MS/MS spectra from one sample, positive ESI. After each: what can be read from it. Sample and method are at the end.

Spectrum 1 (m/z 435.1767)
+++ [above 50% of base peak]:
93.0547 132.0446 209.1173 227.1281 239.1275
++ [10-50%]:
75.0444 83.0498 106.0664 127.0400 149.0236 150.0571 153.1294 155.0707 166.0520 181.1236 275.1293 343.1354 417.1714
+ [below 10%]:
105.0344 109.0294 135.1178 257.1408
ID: C21H27N2O8+; most likely C21H26N2O8 as [M+H]+. No structure assigned. Likely class: Benzene and substituted derivatives. This scan alone may not settle the call. (p = 0.79). Retention 2.8 min.
Ranked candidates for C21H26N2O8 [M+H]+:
O=C(Nc1ccc(Cc2ccc(NC(=O)OCC(O)CO)cc2)cc1)OCC(O)CO (in silico) 0.15
other 0.85
Peak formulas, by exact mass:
75.0444: C3H7O2+
83.0498: C5H7O+
93.0547: C3H9O3+
105.0344: C7H5O+
109.0294: C6H5O2+
127.0400: C6H7O3+
132.0446: C8H6NO+
135.1178: C10H15+
149.0236: C8H5O3+
155.0707: C8H11O3+
166.0520: C11H6N2+•
209.1173: C12H17O3+
227.1281: C12H19O4+
239.1275: C13H19O4+
275.1293: C16H19O4+

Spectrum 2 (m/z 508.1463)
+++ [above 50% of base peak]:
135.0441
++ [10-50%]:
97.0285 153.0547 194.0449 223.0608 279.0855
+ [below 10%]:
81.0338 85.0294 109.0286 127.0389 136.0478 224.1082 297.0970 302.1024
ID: Ion formula probably C23H26NO12+. (p = 0.56). Retention 2.8 min.
Peak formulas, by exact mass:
81.0338: C5H5O+
85.0294: C4H5O2+
97.0285: C5H5O2+
109.0286: C6H5O2+
127.0389: C6H7O3+
135.0441: C8H7O2+
153.0547: C8H9O3+
194.0449: C9H8NO4+
223.0608: C11H11O5+
224.1082: C15H14NO+
279.0855: C14H15O6+
297.0970: C14H17O7+
302.1024: C16H16NO5+

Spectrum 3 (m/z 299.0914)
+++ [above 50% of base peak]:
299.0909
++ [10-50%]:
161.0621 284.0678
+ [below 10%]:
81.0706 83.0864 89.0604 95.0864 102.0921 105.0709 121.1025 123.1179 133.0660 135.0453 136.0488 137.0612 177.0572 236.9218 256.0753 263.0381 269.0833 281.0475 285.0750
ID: Ion formula probably C17H15O5+. This ion alone may not settle the call. (p = 0.86). Retention 2.8 min.
Peak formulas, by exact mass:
81.0706: C6H9+
105.0709: C8H9+
284.0678: C16H12O5+•
285.0750: C16H13O5+ (loss of CH2)
299.0909: C17H15O5+ precursor

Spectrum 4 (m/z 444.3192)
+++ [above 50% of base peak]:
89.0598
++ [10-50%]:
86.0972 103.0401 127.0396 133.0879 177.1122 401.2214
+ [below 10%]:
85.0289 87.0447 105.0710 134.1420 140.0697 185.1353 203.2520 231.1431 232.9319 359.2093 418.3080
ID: Ion formula probably C20H46NO9+. This scan alone may not settle the call. (p = 0.84). Retention 2.9 min.
Peak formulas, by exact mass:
85.0289: C4H5O2+
87.0447: C4H7O2+
89.0598: C4H9O2+
127.0396: C6H7O3+
177.1122: C8H17O4+

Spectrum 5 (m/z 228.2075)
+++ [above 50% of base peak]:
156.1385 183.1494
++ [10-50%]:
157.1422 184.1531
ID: Ion formula probably C12H26N3O+. (p = 0.85). Retention 2.9 min.
Peak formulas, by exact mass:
156.1385: C9H18NO+ (loss of C3H8N2)
183.1494: C10H19N2O+ (loss of C2H7N)

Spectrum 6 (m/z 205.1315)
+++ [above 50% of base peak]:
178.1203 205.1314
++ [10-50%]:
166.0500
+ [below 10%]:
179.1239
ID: Ion formula probably C10H18N2NaO+. (p = 0.64). Retention 2.9 min.
Peak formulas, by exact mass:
178.1203: C9H17NNaO+ (loss of HCN)
205.1314: C10H18N2NaO+ precursor

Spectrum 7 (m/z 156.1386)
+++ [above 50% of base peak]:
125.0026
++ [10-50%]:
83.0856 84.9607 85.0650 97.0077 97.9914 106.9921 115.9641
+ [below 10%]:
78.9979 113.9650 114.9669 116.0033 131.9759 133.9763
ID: Ion formula C9H18NO+; adduct and structure open. May be an in-source fragment. Much of the strong signal is not assigned to this ion. Retention 2.9 min.

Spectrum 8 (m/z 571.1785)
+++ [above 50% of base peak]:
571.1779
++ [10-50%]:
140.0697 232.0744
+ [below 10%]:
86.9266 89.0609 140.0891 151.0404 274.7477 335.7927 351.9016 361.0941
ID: Ion formula C27H32NaO12+; adduct and structure open. This scan alone may not settle the call. Retention 2.9 min.

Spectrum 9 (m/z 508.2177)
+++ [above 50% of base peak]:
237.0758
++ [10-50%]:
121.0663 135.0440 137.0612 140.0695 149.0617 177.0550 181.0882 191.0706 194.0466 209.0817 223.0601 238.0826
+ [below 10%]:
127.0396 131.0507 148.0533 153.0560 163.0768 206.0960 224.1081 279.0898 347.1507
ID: C25H34NO10+; most likely C25H30O10 as [M+NH4]+. No structure assigned. This scan alone may not settle the call. (p = 0.75). Retention 2.9 min.
Peak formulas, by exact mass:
127.0396: C6H7O3+
135.0440: C8H7O2+
177.0550: C10H9O3+
181.0882: C13H11N+•
191.0706: C11H11O3+
206.0960: C15H12N+
209.0817: C11H13O4+
223.0601: C11H11O5+
224.1081: C15H14NO+
237.0758: C12H13O5+
238.0826: C12H14O5+•
347.1507: C19H23O6+

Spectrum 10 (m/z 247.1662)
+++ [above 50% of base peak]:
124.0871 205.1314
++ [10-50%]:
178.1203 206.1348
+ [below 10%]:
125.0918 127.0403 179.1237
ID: Ion formula probably C12H19N6+. The call may need more than this one scan. (p = 0.59). Retention 2.9 min.
Peak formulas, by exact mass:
124.0871: C6H10N3+
205.1314: C10H15N5+•

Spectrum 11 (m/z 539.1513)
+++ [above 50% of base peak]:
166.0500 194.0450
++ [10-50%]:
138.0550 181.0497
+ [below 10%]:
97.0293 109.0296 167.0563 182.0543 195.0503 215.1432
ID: Ion formula probably C23H27N2O13+. (p = 0.64). Retention 2.9 min.
Peak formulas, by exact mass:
97.0293: C5H5O2+
138.0550: C7H8NO2+
166.0500: C8H8NO3+
181.0497: C9H9O4+
194.0450: C9H8NO4+
215.1432: C15H19O+

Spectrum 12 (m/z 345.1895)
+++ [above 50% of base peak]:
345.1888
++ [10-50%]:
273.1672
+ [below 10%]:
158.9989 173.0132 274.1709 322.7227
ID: C15H30NaO7+; most likely C15H30O7 as [M+Na]+. No structure assigned. This scan alone may not settle the call. (p = 0.78). Retention 2.9 min.
Ranked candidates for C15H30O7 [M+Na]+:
CCCCOCCOCCOCCOCCOCCC(=O)O 0.35
CC(O)COC(C)COC(C)COC(C)COCCC(=O)O 0.06
other 0.59
Peak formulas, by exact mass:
273.1672: C12H26NaO5+ (loss of C3H4O2)
345.1888: C15H30NaO7+ precursor

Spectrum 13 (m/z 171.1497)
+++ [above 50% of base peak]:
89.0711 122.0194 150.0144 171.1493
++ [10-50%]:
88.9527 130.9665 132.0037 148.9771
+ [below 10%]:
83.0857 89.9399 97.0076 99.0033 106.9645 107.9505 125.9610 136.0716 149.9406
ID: Ion formula probably C9H19N2O+. The call may need more than this one scan. Much of the strong signal is not assigned to this ion. Retention 2.9 min.

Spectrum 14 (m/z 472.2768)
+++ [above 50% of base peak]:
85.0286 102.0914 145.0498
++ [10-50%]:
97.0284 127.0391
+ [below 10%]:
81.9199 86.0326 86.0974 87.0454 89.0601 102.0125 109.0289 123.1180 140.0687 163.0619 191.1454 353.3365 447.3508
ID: Ion formula probably C20H42NO11+. (p = 0.73). Retention 2.9 min.
Peak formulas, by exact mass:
85.0286: C4H5O2+
89.0601: C4H9O2+
97.0284: C5H5O2+
109.0289: C6H5O2+
127.0391: C6H7O3+
145.0498: C6H9O4+

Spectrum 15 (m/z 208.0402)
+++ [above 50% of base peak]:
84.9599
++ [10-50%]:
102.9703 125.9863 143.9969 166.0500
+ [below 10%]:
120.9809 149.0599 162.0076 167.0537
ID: Reads as calcium adduct ion (CaC7H10N3O2+). This scan alone may not settle the call. (p = 0.70). Retention 2.9 min.

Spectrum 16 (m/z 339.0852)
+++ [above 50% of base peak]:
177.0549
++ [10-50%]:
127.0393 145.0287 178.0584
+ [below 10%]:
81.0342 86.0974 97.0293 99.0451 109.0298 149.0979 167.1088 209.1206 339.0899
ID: C17H16NaO6+; most likely C17H16O6 as [M+Na]+. No structure assigned. This ion alone may not settle the call. (p = 0.87). Retention 3.0 min.
Peak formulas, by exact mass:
81.0342: C5H5O+
97.0293: C5H5O2+
127.0393: C6H7O3+
145.0287: C9H5O2+
177.0549: C10H9O3+

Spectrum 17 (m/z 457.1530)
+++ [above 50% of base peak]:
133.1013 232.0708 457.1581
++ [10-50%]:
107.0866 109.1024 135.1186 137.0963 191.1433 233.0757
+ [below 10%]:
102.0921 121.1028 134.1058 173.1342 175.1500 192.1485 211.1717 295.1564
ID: Small ions: 137.0963 C9H13O+, 133.1013 C10H13+. Retention 3.0 min.

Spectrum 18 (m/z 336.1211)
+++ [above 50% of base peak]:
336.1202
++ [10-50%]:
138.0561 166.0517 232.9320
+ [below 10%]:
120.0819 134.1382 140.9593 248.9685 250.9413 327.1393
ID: Ion formula C18H19NNaO4+; adduct and structure open. This ion alone may not settle the call. Retention 3.0 min.

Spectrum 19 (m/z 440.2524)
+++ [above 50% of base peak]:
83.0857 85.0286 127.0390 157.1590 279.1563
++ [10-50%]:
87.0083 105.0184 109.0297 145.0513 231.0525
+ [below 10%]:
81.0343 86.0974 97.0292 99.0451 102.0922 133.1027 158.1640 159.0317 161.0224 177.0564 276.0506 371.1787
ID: Ion formula probably C19H38NO10+. (p = 0.81). Retention 3.0 min.
Peak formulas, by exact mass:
81.0343: C5H5O+
83.0857: C6H11+
85.0286: C4H5O2+
87.0083: C3H3O3+
97.0292: C5H5O2+
105.0184: C3H5O4+
127.0390: C6H7O3+
157.1590: C10H21O+

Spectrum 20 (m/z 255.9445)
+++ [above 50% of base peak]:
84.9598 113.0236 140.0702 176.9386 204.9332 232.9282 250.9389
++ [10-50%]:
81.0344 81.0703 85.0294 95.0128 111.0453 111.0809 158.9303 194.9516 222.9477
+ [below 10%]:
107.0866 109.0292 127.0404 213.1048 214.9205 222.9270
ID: Reads as inorganic or metal-containing ion. This scan alone may not settle the call. (p = 0.78). Retention 3.0 min.

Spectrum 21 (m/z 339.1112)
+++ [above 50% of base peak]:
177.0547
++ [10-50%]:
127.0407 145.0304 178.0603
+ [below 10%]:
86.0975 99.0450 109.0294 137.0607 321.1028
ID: No annotation. Retention 3.0 min.

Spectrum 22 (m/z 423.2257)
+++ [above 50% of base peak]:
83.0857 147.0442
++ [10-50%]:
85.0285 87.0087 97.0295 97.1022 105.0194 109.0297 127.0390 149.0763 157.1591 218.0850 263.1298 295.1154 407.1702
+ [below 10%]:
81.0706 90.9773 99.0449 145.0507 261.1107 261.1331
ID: Small ions: 157.1591 C10H21O+, 127.0390 C6H7O3+, 85.0285 C4H5O2+, 83.0857 C6H11+. Retention 3.0 min.

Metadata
Organism or sample type: Zea mays
Acquired on: Q-Exactive
Preparation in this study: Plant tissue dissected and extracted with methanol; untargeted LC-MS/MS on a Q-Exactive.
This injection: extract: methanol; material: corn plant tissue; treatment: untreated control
Project: Corn-Bacillus Interaction V
